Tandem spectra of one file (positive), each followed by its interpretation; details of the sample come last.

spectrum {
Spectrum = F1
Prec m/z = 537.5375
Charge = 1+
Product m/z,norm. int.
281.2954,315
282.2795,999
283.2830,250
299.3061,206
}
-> [M+H]+ of C34H68N2O2; a weak lead is N-[2-(hexadecanoylamino)ethyl]hexadecanamide, CCCCCCCCCCCCCCCC(=O)NCCNC(=O)CCCCCCCCCCCCCCC or something close to it. Class: Fatty Acyls. Elutes at 6.7 min.
Structure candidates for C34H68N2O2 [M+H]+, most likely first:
  N-[2-(hexadecanoylamino)ethyl]hexadecanamide, CCCCCCCCCCCCCCCC(=O)NCCNC(=O)CCCCCCCCCCCCCCC: 0.68
  not listed: 0.32
Assigned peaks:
  281.2954 C18H37N2+
  282.2795 C18H36NO+
  299.3061 C18H39N2O+

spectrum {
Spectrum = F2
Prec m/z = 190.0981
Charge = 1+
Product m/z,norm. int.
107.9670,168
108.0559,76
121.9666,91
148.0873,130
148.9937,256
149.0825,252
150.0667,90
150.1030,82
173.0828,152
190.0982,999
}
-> Tentative composition C10H12N3O+. Another ion of the same compound would help confirm this. Elutes at 6.8 min.

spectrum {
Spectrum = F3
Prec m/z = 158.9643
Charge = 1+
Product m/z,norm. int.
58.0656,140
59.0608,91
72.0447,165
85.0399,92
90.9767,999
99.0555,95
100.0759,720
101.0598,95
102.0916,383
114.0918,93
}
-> No annotation. Elutes at 6.8 min.

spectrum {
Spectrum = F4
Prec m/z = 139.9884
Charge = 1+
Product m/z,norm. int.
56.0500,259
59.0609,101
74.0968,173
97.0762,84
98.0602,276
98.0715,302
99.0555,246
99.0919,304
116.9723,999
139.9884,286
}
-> Probably not a sample metabolite as such: nickel adduct ion, NiC4H6N2+. Elutes at 6.7 min.

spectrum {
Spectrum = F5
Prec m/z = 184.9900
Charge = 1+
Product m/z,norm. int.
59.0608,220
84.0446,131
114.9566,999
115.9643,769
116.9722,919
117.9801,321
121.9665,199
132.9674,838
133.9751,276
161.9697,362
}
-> Likely inorganic or metal-containing ion. Elutes at 6.8 min.

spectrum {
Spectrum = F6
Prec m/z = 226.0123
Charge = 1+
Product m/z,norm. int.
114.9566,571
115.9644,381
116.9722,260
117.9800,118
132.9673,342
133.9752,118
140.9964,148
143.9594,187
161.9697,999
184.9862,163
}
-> Likely inorganic or metal-containing ion. Elutes at 6.7 min.

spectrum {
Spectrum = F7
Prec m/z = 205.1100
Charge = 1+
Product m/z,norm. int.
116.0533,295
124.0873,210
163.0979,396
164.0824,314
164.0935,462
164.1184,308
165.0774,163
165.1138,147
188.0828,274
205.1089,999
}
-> Mass differences fit NH3 to 188.0828. Fragments with one fitting formula: 165.1138 C8H13N4+, 163.0979 C8H11N4+, 124.0873 C6H10N3+. Elutes at 6.8 min.

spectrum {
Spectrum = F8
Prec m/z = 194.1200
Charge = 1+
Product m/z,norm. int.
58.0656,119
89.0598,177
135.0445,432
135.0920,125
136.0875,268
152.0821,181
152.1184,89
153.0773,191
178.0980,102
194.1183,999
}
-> Fragments with one fitting formula: 89.0598 C4H9O2+, 58.0656 C3H8N+. Possible markers: 89.0598 (polyethylene glycol unit). Elutes at 6.8 min.

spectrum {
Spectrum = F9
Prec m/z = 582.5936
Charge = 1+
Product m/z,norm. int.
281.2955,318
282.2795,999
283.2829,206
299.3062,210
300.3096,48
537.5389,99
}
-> [M+NH4]+ of C36H72N2O2; probably N-[2-(hexadecanoylamino)ethyl]octadecanamide, CCCCCCCCCCCCCCCCCC(=O)NCCNC(=O)CCCCCCCCCCCCCCC or a near isomer. Elutes at 6.7 min.
Structure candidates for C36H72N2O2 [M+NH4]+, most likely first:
  N-[2-(hexadecanoylamino)ethyl]octadecanamide, CCCCCCCCCCCCCCCCCC(=O)NCCNC(=O)CCCCCCCCCCCCCCC: 0.72
  not listed: 0.28
Assigned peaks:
  281.2955 C18H37N2+
  282.2795 C18H36NO+
  299.3062 C18H39N2O+

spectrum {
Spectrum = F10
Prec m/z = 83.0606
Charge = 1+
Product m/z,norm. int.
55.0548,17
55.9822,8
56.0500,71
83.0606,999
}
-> C4H7N2+; most likely C4H6N2 as [M+H]+. No structure assigned. Class: Azoles. A better scan would help confirm this. Elutes at 6.6 min.
Structure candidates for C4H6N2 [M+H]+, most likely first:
  Fomepizole, Cc1cn[nH]c1: 0.34
  2-Methylimidazole, Cc1ncc[nH]1: 0.10
  1-Methylimidazole, Cn1ccnc1: 0.07
  not listed: 0.49
Assigned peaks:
  56.0500 C3H6N+
  83.0606 C4H7N2+ (precursor)

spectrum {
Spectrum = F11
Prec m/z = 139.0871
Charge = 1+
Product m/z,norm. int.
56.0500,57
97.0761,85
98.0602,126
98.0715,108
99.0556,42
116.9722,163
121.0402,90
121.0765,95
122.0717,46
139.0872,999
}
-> Tentative composition C7H11N2O+. Elutes at 6.7 min.
Assigned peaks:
  56.0500 C3H6N+
  97.0761 C5H9N2+
  98.0602 C5H8NO+
  99.0556 C4H7N2O+
  121.0765 C7H9N2+
  139.0872 C7H11N2O+ (precursor)

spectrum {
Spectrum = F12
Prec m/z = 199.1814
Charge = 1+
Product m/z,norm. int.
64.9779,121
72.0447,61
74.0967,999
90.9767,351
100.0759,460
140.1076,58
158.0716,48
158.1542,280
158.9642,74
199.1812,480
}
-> C11H23N2O+; most likely C11H22N2O as [M+H]+. No structure assigned. Class: Organic carbonic acids and derivatives. A better scan would help confirm this. Elutes at 6.8 min.
Structure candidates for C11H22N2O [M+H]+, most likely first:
  3-cyclohexyl-1,1-diethylurea, CCN(CC)C(=O)NC1CCCCC1: 0.18
  not listed: 0.82
Assigned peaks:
  72.0447 C3H6NO+
  74.0967 C4H12N+
  100.0759 C5H10NO+
  140.1076 C8H14NO+
  158.1542 C9H20NO+
  199.1812 C11H23N2O+ (precursor)

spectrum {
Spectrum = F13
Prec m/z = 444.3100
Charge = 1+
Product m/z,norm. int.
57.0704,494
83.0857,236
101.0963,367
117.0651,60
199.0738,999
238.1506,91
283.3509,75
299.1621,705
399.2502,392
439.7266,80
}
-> C20H47NO7P+; most likely C20H43O7P as [M+NH4]+. No structure assigned. Elutes at 6.7 min.
Assigned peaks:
  57.0704 C4H9+
  83.0857 C6H11+
  101.0963 C6H13O+
  199.0738 C6H16O5P+
  299.1621 C12H28O6P+
  399.2502 C18H40O7P+

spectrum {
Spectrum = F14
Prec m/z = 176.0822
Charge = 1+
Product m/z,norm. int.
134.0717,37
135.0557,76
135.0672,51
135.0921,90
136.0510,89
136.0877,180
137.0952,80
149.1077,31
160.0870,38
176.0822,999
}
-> Tentative composition C9H10N3O+. A better scan would help confirm this. Elutes at 6.8 min.
Assigned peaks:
  134.0717 C7H8N3+
  135.0557 C7H7N2O+
  135.0672 C8H9NO+•
  136.0510 C6H6N3O+
  176.0822 C9H10N3O+ (precursor)

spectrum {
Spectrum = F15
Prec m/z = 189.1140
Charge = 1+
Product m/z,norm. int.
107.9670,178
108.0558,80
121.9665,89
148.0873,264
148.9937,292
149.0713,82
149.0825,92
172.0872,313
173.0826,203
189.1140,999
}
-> Tentative composition C10H13N4+. A better scan would help confirm this. Elutes at 6.8 min.
Assigned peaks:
  108.0558 C5H6N3+
  148.0873 C8H10N3+
  149.0825 C7H9N4+
  172.0872 C10H10N3+
  173.0826 C9H9N4+
  189.1140 C10H13N4+ (precursor)

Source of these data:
Species: Mus musculus
MS platform: Q Exactive
Time: 10 weeks
Material: blood plasma
Title: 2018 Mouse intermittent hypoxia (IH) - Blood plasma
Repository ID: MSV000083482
